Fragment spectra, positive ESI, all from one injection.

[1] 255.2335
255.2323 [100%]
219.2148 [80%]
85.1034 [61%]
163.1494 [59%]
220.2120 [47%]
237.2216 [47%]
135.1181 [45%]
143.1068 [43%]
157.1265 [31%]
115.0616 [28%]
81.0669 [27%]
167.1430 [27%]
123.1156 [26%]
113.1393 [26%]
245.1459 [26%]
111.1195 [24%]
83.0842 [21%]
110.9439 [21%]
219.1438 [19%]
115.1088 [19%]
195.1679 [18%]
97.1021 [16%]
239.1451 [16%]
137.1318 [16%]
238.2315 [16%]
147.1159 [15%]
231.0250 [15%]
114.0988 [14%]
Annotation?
Ion formula C16H31O2+; adduct and structure open. Some main peaks are unassigned, so the spectrum may be mixed. Observed at 9.5 min.

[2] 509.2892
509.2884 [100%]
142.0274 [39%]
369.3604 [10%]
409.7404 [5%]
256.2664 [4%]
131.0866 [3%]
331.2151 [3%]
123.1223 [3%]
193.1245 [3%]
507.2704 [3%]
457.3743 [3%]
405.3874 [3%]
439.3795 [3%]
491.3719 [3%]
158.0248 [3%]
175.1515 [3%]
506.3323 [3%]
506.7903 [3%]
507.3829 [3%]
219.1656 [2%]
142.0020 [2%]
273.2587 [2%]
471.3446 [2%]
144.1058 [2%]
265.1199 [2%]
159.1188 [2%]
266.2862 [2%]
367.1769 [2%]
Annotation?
Best ion formula, uncertain: C29H42NaO6+. A better scan would help confirm this. Confidence 0.81. Observed at 9.7 min.
Peak assignments: 131.0866 C10H11+; 159.1188 C12H15+; 193.1245 C12H17O2+; 265.1199 C16H18NaO2+; 331.2151 C17H31O6+; 509.2884 precursor

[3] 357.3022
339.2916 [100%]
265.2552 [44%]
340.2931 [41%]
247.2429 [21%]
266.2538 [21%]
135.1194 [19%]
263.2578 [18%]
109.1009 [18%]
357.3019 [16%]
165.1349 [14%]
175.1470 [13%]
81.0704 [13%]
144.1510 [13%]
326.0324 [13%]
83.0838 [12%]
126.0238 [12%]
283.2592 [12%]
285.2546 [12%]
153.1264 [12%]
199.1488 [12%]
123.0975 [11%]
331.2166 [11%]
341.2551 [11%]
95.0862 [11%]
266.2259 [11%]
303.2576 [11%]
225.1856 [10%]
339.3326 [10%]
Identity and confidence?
Ion formula C21H41O4+; adduct and structure open. Confidence 0.99. Observed at 9.7 min.
Peak assignments: 81.0704 C6H9+; 95.0862 C7H11+; 109.1009 C8H13+; 153.1264 C10H17O+; 175.1470 C13H19+; 225.1856 C14H25O2+; 247.2429 C18H31+; 265.2552 C18H33O+; 339.2916 C21H39O3+; 357.3019 precursor

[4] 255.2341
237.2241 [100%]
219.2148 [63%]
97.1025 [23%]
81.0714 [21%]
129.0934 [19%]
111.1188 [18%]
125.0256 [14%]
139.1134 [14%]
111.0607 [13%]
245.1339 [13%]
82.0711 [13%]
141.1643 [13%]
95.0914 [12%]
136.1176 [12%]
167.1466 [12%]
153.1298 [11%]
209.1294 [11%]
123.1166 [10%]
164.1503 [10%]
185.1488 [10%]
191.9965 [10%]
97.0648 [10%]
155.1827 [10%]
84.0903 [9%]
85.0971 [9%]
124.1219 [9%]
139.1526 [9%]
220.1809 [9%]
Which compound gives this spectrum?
Ion formula C16H31O2+; adduct and structure open. Observed at 9.5 min.

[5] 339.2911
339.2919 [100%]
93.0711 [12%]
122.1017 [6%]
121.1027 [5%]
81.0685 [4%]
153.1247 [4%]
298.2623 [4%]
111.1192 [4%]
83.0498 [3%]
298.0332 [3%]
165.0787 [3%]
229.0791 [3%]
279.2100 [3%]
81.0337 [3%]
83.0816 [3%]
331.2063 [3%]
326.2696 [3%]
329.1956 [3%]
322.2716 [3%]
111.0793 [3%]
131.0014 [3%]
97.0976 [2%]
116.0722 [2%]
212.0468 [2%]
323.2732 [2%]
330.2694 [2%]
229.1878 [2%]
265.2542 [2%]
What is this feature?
Best ion formula, uncertain: C21H39O3+. Observed at 9.7 min.

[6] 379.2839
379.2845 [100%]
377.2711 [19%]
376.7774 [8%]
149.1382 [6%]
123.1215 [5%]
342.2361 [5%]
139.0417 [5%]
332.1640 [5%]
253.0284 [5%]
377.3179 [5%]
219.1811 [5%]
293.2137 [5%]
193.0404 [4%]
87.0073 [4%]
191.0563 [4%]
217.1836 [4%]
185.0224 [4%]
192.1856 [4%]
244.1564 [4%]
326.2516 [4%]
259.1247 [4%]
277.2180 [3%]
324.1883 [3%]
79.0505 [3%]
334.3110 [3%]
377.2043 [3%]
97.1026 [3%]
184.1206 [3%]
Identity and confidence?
Low-mass fragments fit 149.1382 C5H17N4O+, 97.1026 C7H13+, 87.0073 C3H3O3+. No confident formula. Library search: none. Observed at 9.7 min.

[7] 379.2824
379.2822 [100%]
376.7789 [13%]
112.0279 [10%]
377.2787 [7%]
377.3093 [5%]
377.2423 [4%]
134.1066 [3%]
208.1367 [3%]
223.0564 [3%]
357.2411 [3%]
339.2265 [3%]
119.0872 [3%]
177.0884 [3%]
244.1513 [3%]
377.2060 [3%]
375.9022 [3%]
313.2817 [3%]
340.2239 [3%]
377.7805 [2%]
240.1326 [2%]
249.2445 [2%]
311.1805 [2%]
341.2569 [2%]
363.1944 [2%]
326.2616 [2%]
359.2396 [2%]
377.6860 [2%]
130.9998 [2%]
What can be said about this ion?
Ion formula C21H40NaO4+; adduct and structure open. This ion alone may not settle the call. Observed at 9.7 min.

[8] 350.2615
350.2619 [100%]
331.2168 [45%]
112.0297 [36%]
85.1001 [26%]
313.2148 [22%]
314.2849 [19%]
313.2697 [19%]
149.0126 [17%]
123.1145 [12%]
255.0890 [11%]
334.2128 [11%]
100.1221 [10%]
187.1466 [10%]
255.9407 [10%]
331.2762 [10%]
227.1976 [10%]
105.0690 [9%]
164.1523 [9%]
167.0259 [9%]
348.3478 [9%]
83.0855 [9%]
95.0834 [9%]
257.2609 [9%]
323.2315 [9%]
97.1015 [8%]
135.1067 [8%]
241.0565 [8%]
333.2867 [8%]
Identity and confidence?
Mass differences fit HCl to 314.2849. Low-mass fragments fit 97.1015 C7H13+, 85.1001 C6H13+, 83.0855 C6H11+. No confident formula. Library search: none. Observed at 9.6 min.

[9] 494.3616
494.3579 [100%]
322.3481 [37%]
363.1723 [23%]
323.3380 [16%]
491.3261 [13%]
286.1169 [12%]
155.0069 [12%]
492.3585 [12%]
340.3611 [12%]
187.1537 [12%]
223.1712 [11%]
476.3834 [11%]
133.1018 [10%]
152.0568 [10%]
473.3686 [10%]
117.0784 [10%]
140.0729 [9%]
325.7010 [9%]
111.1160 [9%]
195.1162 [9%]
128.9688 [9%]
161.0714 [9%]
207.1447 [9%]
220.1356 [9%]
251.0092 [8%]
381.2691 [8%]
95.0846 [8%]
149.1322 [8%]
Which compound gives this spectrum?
Ion formula C25H53NO6P+; adduct and structure open. A better scan would help confirm this. Observed at 9.6 min.

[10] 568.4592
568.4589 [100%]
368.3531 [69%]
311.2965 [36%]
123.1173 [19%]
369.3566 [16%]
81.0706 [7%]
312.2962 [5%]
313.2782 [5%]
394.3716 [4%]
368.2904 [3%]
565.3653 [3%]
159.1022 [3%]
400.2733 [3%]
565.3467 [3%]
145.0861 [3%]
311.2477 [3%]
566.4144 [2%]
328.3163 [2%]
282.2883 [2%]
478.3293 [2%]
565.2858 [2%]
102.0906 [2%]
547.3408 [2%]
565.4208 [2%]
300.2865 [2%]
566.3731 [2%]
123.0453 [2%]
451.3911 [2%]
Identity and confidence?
C33H62NO6+; most likely C33H61NO6 as [M+H]+. No structure assigned. Confidence 0.81. Observed at 9.6 min.
Peak assignments: 81.0706 C6H9+; 123.1173 C9H15+; 159.1022 C8H15O3+; 311.2965 C20H39O2+; 313.2782 C19H37O3+; 368.3531 C23H46NO2+; 394.3716 C25H48NO2+; 400.2733 C21H38NO6+; 568.4589 precursor
Ranked candidates for C33H61NO6 [M+H]+: CCCCCCCCCCCCCCCCCC(=O)OCCN1C(C)(C)CC(OC(=O)CCC(=O)O)CC1(C)C (in silico) 0.21; none of these 0.79

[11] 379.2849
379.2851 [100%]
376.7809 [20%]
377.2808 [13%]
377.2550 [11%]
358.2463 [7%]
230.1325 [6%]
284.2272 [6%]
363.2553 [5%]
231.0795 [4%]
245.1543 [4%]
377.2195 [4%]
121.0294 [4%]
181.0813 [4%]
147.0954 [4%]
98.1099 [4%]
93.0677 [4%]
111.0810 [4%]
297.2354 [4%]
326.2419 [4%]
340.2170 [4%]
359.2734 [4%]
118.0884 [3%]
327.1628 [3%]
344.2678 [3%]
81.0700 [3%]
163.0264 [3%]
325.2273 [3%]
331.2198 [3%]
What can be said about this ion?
Ion formula C21H40NaO4+; adduct and structure open. This ion alone may not settle the call. Observed at 9.7 min.

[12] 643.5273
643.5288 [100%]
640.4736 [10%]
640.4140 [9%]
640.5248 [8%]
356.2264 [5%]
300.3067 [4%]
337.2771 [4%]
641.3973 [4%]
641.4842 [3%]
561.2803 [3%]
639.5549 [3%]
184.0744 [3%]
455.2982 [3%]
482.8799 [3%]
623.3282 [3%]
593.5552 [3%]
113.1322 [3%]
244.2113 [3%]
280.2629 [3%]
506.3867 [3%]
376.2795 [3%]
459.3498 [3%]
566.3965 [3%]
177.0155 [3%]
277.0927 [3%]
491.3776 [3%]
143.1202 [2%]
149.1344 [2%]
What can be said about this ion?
Low-mass fragments fit 149.1344 C11H17+, 143.1202 C7H15N2O+, 113.1322 C8H17+. No confident formula. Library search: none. Observed at 9.7 min.

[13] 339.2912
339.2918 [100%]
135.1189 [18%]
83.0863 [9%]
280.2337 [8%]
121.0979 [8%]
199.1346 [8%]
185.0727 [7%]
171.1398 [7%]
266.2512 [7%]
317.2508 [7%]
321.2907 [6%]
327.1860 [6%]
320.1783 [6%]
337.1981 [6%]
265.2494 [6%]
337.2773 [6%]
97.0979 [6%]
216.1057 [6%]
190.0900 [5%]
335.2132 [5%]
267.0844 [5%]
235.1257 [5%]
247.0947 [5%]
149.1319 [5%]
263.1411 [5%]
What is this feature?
Best ion formula, uncertain: C21H39O3+. Observed at 9.7 min.

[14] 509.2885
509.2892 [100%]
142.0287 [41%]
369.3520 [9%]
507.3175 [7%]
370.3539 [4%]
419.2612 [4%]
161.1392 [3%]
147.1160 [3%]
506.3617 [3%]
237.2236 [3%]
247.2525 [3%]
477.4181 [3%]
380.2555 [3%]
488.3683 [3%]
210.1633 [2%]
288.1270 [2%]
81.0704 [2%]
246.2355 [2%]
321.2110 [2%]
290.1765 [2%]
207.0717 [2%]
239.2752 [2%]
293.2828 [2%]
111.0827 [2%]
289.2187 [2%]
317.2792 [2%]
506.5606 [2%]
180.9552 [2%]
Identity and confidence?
Best ion formula, uncertain: C29H42NaO6+. A better scan would help confirm this. Observed at 9.7 min.

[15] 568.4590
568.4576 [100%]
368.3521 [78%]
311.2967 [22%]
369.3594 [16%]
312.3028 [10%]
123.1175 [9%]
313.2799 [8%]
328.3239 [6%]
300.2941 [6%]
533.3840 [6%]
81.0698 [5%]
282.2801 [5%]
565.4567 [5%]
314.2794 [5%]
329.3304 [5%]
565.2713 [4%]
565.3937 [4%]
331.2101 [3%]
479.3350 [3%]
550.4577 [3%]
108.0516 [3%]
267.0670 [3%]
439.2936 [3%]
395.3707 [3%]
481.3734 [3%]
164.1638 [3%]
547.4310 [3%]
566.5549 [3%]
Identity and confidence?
C33H62NO6+; most likely C33H61NO6 as [M+H]+. No structure assigned. A better scan would help confirm this. Confidence 0.79. Observed at 9.6 min.
Peak assignments: 81.0698 C6H9+; 123.1175 C9H15+; 282.2801 C18H36NO+; 300.2941 C18H38NO2+; 311.2967 C20H39O2+; 328.3239 C20H42NO2+; 331.2101 C17H31O6+; 368.3521 C23H46NO2+; 568.4576 precursor
Ranked candidates for C33H61NO6 [M+H]+: CCCCCCCCCCCCCCCCCC(=O)OCCN1C(C)(C)CC(OC(=O)CCC(=O)O)CC1(C)C (in silico) 0.15; none of these 0.85

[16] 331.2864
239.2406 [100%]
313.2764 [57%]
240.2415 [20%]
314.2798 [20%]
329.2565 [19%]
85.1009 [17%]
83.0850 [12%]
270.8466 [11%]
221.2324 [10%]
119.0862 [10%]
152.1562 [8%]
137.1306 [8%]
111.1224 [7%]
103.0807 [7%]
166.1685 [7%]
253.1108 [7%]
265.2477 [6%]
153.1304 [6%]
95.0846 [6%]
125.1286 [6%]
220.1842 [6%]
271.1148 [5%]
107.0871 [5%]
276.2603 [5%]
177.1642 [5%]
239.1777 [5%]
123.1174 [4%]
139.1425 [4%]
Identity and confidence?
Ion formula C19H39O4+; adduct and structure open. Some main peaks are unassigned, so the spectrum may be mixed. Observed at 9.6 min.

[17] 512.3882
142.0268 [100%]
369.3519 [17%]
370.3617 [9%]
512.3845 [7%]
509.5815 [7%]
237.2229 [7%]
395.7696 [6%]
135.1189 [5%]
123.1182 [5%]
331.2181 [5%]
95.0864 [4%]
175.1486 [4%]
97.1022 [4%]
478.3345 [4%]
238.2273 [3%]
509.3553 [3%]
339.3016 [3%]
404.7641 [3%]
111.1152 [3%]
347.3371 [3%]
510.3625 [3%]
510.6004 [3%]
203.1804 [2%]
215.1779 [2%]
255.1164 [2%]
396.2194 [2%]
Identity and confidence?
Best ion formula, uncertain: C29H55NO4P+. A better scan would help confirm this. Confidence 0.74. Observed at 9.5 min.
Peak assignments: 123.1182 C9H15+; 135.1189 C10H15+; 237.2229 C16H29O+; 369.3519 C27H45+; 512.3845 precursor

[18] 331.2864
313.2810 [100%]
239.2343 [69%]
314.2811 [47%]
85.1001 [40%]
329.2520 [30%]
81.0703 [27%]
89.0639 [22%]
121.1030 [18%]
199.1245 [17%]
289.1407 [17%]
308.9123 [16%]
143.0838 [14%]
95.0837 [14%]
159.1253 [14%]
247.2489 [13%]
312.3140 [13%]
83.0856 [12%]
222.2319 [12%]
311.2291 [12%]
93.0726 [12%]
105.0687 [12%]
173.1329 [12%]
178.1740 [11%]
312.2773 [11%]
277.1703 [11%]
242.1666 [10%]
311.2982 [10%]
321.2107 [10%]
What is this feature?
Ion formula C19H39O4+; adduct and structure open. Some main peaks are unassigned, so the spectrum may be mixed. Observed at 9.7 min.

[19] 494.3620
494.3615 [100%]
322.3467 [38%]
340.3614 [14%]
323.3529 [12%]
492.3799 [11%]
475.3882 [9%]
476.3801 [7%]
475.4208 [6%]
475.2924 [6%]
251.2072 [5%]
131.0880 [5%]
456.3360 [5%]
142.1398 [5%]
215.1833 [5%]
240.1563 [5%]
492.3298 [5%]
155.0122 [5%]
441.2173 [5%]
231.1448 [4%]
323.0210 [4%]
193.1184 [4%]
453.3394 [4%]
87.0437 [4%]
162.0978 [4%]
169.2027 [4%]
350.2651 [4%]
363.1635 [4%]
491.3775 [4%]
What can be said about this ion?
Ion formula C25H53NO6P+; adduct and structure open. A better scan would help confirm this. Observed at 9.6 min.

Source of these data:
Species: Mus musculus
Acquired on: maXis
Preparation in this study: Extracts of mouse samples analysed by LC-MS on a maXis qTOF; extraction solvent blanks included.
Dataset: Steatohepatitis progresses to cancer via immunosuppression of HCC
